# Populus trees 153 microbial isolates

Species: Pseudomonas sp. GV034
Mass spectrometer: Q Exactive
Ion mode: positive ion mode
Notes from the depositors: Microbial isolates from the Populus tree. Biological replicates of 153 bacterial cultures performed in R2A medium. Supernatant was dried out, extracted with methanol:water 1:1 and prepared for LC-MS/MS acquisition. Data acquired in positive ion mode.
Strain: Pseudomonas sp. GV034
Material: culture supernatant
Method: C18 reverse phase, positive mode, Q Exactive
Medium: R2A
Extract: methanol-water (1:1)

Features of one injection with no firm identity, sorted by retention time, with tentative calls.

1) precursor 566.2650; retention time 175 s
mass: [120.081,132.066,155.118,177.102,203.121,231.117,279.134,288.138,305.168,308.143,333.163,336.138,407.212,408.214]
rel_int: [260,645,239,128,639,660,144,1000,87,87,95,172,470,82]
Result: Ion formula probably C26H40N5O7S+. (p = 0.56).
Peaks:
132.066 C5H10NO3+
155.118 C8H15N2O+
177.102 C10H13N2O+
203.121 C9H19N2OS+
279.134 C14H19N2O4+
305.168 C17H25N2OS+
333.163 C18H25N2O2S+
336.138 C16H22N3O3S+

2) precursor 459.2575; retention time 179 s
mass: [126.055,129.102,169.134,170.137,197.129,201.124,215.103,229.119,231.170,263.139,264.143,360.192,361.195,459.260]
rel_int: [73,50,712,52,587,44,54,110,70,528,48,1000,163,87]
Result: By mass alone: 169.134 C9H17N2O+, 126.055 C6H8NO2+. Formula: undetermined. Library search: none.

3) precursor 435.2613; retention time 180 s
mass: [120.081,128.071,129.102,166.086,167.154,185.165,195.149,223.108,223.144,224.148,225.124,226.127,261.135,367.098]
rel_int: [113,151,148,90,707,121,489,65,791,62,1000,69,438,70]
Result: C22H35N4O5+; most likely C22H34N4O5 as [M+H]+. No structure assigned. (p = 0.81).
Peaks:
128.071 C6H10NO2+
166.086 C9H12NO2+
167.154 C10H19N2+
185.165 C10H21N2O+
195.149 C11H19N2O+
223.108 C11H15N2O3+
223.144 C12H19N2O2+
225.124 C11H17N2O3+
261.135 C13H17N4O2+

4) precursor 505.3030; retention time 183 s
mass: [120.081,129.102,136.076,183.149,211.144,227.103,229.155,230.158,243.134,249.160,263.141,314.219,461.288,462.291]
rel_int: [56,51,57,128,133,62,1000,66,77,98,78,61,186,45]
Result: [M+H]+ of C26H40N4O6; a weak lead is Neuromedin N (1-4), CCC(C)C(N)C(=O)N1CCCC1C(=O)NC(Cc1ccc(O)cc1)C(=O)NC(C(=O)O)C(C)CC or something close to it. A better scan would help confirm this. (p = 0.52).
Peaks:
136.076 C8H10NO+
183.149 C10H19N2O+
211.144 C11H19N2O2+
227.103 C10H15N2O4+
229.155 C11H21N2O3+
243.134 C11H19N2O4+
249.160 C14H21N2O2+
461.288 C25H39N3O5+•

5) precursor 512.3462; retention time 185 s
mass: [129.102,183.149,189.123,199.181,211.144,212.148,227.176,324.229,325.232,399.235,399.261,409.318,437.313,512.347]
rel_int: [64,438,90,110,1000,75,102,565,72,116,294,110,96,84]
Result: Ion formula probably C25H46N5O6+. A better scan would help confirm this. (p = 0.71).
Peaks:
183.149 C10H19N2O+
189.123 C8H17N2O3+
199.181 C11H23N2O+
211.144 C11H19N2O2+
227.176 C12H23N2O2+
324.229 C17H30N3O3+
399.235 C19H33N3O6+•
399.261 C19H35N4O5+
409.318 C22H41N4O3+
437.313 C23H41N4O4+
512.347 C25H46N5O6+ precursor

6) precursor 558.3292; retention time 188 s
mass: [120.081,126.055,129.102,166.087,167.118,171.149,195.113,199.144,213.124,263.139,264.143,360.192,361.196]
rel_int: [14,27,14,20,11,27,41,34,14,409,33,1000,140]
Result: [M+H]+ of C29H43N5O6; probably CC(C)C(N)C(=O)NC(C(=O)N1CCCC1C(=O)N1CCCC1C(=O)NC(Cc1ccccc1)C(=O)O)C(C)C or a near isomer. Class: Polypeptides. (p = 0.78).
Ranked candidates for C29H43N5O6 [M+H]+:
0.78 CC(C)C(N)C(=O)NC(C(=O)N1CCCC1C(=O)N1CCCC1C(=O)NC(Cc1ccccc1)C(=O)O)C(C)C
0.22 none of these
Peaks:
195.113 C10H15N2O2+
263.139 C14H19N2O3+
360.192 C19H26N3O4+

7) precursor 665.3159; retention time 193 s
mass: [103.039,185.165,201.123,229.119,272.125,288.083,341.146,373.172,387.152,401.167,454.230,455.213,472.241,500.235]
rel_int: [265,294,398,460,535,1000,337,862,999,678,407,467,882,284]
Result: By mass alone: 103.039 C4H7O3+. Formula: undetermined. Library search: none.

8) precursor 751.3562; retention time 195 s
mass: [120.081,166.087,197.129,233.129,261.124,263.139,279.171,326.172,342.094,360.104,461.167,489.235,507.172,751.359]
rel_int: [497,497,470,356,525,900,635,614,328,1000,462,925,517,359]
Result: By mass alone: 166.087 C9H12NO2+. Formula: undetermined. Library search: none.

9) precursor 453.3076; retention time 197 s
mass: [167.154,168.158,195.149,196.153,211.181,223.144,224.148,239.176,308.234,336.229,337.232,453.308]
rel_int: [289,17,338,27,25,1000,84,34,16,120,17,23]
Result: C23H41N4O5+; most likely C23H40N4O5 as [M+H]+. No structure assigned. (p = 0.73).
Peaks:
167.154 C10H19N2+
195.149 C11H19N2O+
223.144 C12H19N2O2+
336.229 C18H30N3O3+
453.308 C23H41N4O5+ precursor

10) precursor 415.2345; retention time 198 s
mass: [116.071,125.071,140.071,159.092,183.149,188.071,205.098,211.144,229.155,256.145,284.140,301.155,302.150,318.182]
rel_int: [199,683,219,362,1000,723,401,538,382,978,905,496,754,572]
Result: [M+H]+ of C22H30N4O4; a weak lead is CCC(C)C(NC(=O)C(Cc1c[nH]c2ccccc12)NC(=O)C1CCCN1)C(=O)O or something close to it. Class: Carboxylic acids and derivatives. (p = 0.51).
Peaks:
116.071 C5H10NO2+
125.071 C6H9N2O+
140.071 C7H10NO2+
159.092 C10H11N2+
183.149 C10H19N2O+
188.071 C11H10NO2+
205.098 C11H13N2O2+
211.144 C11H19N2O2+
229.155 C11H21N2O3+
256.145 C15H18N3O+
284.140 C16H18N3O2+
301.155 C17H21N2O3+
302.150 C16H20N3O3+
318.182 C17H24N3O3+

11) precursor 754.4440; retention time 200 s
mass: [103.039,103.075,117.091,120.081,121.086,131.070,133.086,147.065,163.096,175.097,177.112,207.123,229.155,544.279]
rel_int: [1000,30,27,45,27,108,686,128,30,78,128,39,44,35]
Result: C32H68NO18+; most likely C32H64O18 as [M+NH4]+. No structure assigned. (p = 0.86).
Peaks:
103.039 C4H7O3+
131.070 C6H11O3+
133.086 C6H13O3+
147.065 C6H11O4+
175.097 C8H15O4+
177.112 C8H17O4+

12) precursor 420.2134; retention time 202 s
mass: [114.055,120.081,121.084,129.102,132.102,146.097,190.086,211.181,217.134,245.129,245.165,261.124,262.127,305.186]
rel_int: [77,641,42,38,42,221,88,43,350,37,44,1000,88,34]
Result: C21H30N3O6+; most likely C21H29N3O6 as [M+H]+. No structure assigned. (p = 0.89).
Peaks:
114.055 C5H8NO2+
132.102 C6H14NO2+
146.097 C10H12N+
190.086 C11H12NO2+
211.181 C12H23N2O+
217.134 C13H17N2O+
245.165 C15H21N2O+
261.124 C14H17N2O3+

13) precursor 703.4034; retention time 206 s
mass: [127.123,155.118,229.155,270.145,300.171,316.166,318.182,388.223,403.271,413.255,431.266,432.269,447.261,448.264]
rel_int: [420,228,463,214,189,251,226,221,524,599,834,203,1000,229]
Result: By mass alone: 155.118 C8H15N2O+, 127.123 C7H15N2+. Formula: undetermined. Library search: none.

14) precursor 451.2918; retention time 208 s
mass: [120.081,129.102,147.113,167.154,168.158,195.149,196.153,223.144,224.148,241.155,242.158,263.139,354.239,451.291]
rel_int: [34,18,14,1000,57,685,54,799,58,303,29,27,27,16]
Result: Ion formula probably C23H39N4O5+. (p = 0.73).
Peaks:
167.154 C10H19N2+
195.149 C11H19N2O+
223.144 C12H19N2O2+
241.155 C12H21N2O3+
451.291 C23H39N4O5+ precursor

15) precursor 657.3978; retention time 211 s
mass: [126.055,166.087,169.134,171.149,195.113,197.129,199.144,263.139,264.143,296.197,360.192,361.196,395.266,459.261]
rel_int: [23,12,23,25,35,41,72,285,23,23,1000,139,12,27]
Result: [M+H]+ of C34H52N6O7; probably CC(C)C(N)C(=O)NC(C(=O)NC(C(=O)N1CCCC1C(=O)N1CCCC1C(=O)NC(Cc1ccccc1)C(=O)O)C(C)C)C(C)C or a near isomer. Class: Polypeptides. (p = 0.72).
Ranked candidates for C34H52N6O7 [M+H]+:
0.72 CC(C)C(N)C(=O)NC(C(=O)NC(C(=O)N1CCCC1C(=O)N1CCCC1C(=O)NC(Cc1ccccc1)C(=O)O)C(C)C)C(C)C
0.28 none of these
Peaks:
197.129 C10H17N2O2+
199.144 C10H19N2O2+
263.139 C14H19N2O3+
360.192 C19H26N3O4+

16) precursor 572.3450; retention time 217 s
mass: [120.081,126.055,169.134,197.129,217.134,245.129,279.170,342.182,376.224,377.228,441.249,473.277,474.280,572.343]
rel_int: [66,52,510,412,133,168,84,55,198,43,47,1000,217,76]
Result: [M+H]+ of C30H45N5O6; a weak lead is CC(C)CC(NC(=O)C(Cc1ccccc1)NC(=O)C1CCCN1C(=O)C1CCCN1C(=O)C(N)C(C)C)C(=O)O or something close to it. Class: Polypeptides. (p = 0.57).
Ranked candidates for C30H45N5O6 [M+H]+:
0.57 CC(C)CC(NC(=O)C(Cc1ccccc1)NC(=O)C1CCCN1C(=O)C1CCCN1C(=O)C(N)C(C)C)C(=O)O
0.43 none of these
Peaks:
126.055 C6H8NO2+
169.134 C9H17N2O+
197.129 C10H17N2O2+
217.134 C13H17N2O+
245.129 C14H17N2O2+
279.170 C15H23N2O3+
342.182 C19H24N3O3+
376.224 C20H30N3O4+
441.249 C24H33N4O4+
473.277 C25H37N4O5+
572.343 C30H46N5O6+ precursor

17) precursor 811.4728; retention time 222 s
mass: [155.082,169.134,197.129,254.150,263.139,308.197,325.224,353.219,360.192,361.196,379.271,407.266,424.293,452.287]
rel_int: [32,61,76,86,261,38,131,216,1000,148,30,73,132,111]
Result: Ion formula probably C41H63N8O9+. (p = 0.76).
Peaks:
169.134 C9H17N2O+
197.129 C10H17N2O2+
254.150 C12H20N3O3+
263.139 C14H19N2O3+
325.224 C16H29N4O3+

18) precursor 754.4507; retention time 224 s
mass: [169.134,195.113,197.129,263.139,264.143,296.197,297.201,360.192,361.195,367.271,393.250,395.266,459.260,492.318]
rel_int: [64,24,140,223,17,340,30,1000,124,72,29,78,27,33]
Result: C39H60N7O8+; most likely C39H59N7O8 as [M+H]+. No structure assigned. Class: Polypeptides. (p = 0.88).
Ranked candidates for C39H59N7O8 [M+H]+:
0.12 CC(C)C(N)C(=O)N1CCCC1C(=O)NC(C(=O)NC(C(=O)N1CCCC1C(=O)N1CCCC1C(=O)NC(Cc1ccccc1)C(=O)O)C(C)C)C(C)C (in silico)
0.88 none of these
Peaks:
169.134 C9H17N2O+
197.129 C10H17N2O2+
263.139 C14H19N2O3+
296.197 C15H26N3O3+

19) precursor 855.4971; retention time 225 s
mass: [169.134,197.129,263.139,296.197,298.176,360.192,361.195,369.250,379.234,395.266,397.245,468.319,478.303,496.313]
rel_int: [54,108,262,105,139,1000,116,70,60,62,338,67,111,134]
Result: [M+H]+ of C43H66N8O10; a weak lead is CC(C)C(NC(=O)C(NC(=O)C1CCCN1C(=O)C(N)C(C)O)C(C)C)C(=O)NC(C(=O)N1CCCC1C(=O)N1CCCC1C(=O)NC(Cc1ccccc1)C(=O)O)C(C)C or something close to it. Class: Polypeptides. (p = 0.63).
Ranked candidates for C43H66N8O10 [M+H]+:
0.63 CC(C)C(NC(=O)C(NC(=O)C1CCCN1C(=O)C(N)C(C)O)C(C)C)C(=O)NC(C(=O)N1CCCC1C(=O)N1CCCC1C(=O)NC(Cc1ccccc1)C(=O)O)C(C)C
0.37 none of these
Peaks:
169.134 C9H17N2O+
197.129 C10H17N2O2+
263.139 C14H19N2O3+
296.197 C15H26N3O3+
298.176 C14H24N3O4+

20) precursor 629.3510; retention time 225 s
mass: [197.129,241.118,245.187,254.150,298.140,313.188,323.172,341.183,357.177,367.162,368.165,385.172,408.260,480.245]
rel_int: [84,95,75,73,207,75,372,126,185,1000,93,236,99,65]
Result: Ion formula probably C28H49N6O10+. (p = 0.65).
Peaks:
197.129 C10H17N2O2+
241.118 C11H17N2O4+
245.187 C12H25N2O3+
254.150 C12H20N3O3+
298.140 C13H20N3O5+
313.188 C14H25N4O4+
323.172 C15H23N4O4+
341.183 C15H25N4O5+
385.172 C16H25N4O7+
480.245 C22H34N5O7+

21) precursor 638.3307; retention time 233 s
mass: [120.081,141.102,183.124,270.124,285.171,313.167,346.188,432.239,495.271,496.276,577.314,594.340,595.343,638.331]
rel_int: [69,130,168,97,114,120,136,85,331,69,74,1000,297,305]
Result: Ion formula probably C32H44N7O7+. (p = 0.69).
Peaks:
141.102 C7H13N2O+
183.124 C8H15N4O+
270.124 C15H16N3O2+
313.167 C17H21N4O2+
495.271 C26H35N6O4+
577.314 C31H41N6O5+
594.340 C31H44N7O5+
638.331 C32H44N7O7+ precursor

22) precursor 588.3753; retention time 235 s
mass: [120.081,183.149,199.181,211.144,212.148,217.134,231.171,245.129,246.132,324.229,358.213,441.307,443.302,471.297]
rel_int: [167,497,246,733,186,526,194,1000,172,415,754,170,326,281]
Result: [M+H]+ of C31H49N5O6; a weak lead is CCC(C)C(NC(=O)C1CCCN1C(=O)C(N)Cc1ccccc1)C(=O)NC(CC(C)C)C(=O)NC(C(=O)O)C(C)C or something close to it. Class: Polypeptides. (p = 0.52).
Ranked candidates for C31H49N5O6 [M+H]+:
0.15 CCC(C)C(NC(=O)C(NC(=O)C1CCCN1C(=O)C(N)Cc1ccccc1)C(C)CC)C(=O)NC(C(=O)O)C(C)C
0.04 CCC(C)C(NC(=O)C1CCCN1C(=O)C(N)Cc1ccccc1)C(=O)NC(CC(C)C)C(=O)NC(C(=O)O)C(C)C
0.81 none of these
Peaks:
183.149 C10H19N2O+
199.181 C11H23N2O+
211.144 C11H19N2O2+
217.134 C13H17N2O+
231.171 C11H23N2O3+
245.129 C14H17N2O2+
324.229 C17H30N3O3+
358.213 C20H28N3O3+
441.307 C22H41N4O5+
443.302 C25H39N4O3+
471.297 C26H39N4O4+

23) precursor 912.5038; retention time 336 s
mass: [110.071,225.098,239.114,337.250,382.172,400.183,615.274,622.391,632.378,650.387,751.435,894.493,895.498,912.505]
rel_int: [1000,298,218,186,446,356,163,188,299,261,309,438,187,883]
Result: Mass differences fit H2O to 894.493. By mass alone: 110.071 C5H8N3+. Possible markers: 110.071 (histidine immonium). Formula: undetermined. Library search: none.

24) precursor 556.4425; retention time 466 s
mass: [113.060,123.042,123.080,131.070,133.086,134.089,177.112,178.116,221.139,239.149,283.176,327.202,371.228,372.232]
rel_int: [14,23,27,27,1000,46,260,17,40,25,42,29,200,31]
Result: [M+NH4]+ of C28H58O9; a weak lead is Octaethylene glycol monododecyl ether, CCCCCCCCCCCCOCCOCCOCCOCCOCCOCCOCCOCCO or something close to it. Class: Organooxygen compounds. (p = 0.68).
Ranked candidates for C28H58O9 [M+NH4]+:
0.68 Octaethylene glycol monododecyl ether, CCCCCCCCCCCCOCCOCCOCCOCCOCCOCCOCCOCCO
0.32 none of these
Peaks:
133.086 C6H13O3+
177.112 C8H17O4+
283.176 C12H27O7+
371.228 C16H35O9+

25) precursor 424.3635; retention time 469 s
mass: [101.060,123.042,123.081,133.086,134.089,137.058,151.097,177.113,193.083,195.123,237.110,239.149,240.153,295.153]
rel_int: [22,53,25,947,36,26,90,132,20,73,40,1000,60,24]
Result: [M+NH4]+ of C22H46O6; probably Laureth-5, CCCCCCCCCCCCOCCOCCOCCOCCOCCO or a near isomer. Class: Organooxygen compounds. (p = 0.79).
Ranked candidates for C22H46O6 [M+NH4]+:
0.44 Laureth-5, CCCCCCCCCCCCOCCOCCOCCOCCOCCO
0.17 CCCCCCCCCCC(C)OCCOCCOCCOCCOCCO
0.04 CCCCCCCCCC(CC)OCCOCCOCCOCCOCCO
0.03 CCCCCCCC(CCCC)OCCOCCOCCOCCOCCO
0.32 none of these
Peaks:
151.097 C6H15O4+
195.123 C8H19O5+
239.149 C10H23O6+

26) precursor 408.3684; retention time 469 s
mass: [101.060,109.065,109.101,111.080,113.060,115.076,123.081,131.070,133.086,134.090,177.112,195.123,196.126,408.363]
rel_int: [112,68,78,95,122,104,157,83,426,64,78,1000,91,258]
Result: [M+NH4]+ of C22H46O5; a weak lead is 2-[2-[2-(2-tetradecoxyethoxy)ethoxy]ethoxy]ethanol, CCCCCCCCCCCCCCOCCOCCOCCOCCO or something close to it. (p = 0.68).
Ranked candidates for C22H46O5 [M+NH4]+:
0.68 2-[2-[2-(2-tetradecoxyethoxy)ethoxy]ethoxy]ethanol, CCCCCCCCCCCCCCOCCOCCOCCOCCO
0.32 none of these
Peaks:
101.060 C5H9O2+
109.065 C7H9O+
109.101 C8H13+
111.080 C7H11O+
113.060 C6H9O2+
115.076 C6H11O2+
123.081 C8H11O+
131.070 C6H11O3+
195.123 C8H19O5+

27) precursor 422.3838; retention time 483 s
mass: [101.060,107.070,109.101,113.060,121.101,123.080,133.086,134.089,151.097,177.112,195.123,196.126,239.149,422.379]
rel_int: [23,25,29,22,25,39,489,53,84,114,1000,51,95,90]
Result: C23H52NO5+; most likely C23H48O5 as [M+NH4]+. No structure assigned. Class: Organooxygen compounds. (p = 0.85).
Ranked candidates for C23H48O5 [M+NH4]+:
0.48 2-[2-[2-(2-pentadecoxyethoxy)ethoxy]ethoxy]ethanol, CCCCCCCCCCCCCCCOCCOCCOCCOCCO
0.52 none of these
Peaks:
151.097 C6H15O4+
195.123 C8H19O5+

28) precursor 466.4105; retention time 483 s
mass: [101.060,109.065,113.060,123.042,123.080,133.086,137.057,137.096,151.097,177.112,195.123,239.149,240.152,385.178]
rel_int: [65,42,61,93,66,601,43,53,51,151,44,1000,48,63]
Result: Ion formula probably C25H56NO6+. (p = 0.57).
Ranked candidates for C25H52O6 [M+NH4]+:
0.22 CCCCCCCCCCCCCCCOCCOCCOCCOCCOCCO
0.03 CCCCCCCCCCCCCC(C)OCCOCCOCCOCCOCCO (in silico)
0.75 none of these
Peaks:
101.060 C5H9O2+
109.065 C7H9O+
113.060 C6H9O2+
123.080 C8H11O+
137.096 C9H13O+
151.097 C6H15O4+
195.123 C8H19O5+
239.149 C10H23O6+

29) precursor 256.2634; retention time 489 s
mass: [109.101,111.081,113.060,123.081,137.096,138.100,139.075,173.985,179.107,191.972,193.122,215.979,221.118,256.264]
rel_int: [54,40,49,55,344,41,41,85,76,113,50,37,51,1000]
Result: Ion formula probably C16H34NO+. Possibly formed in the source.
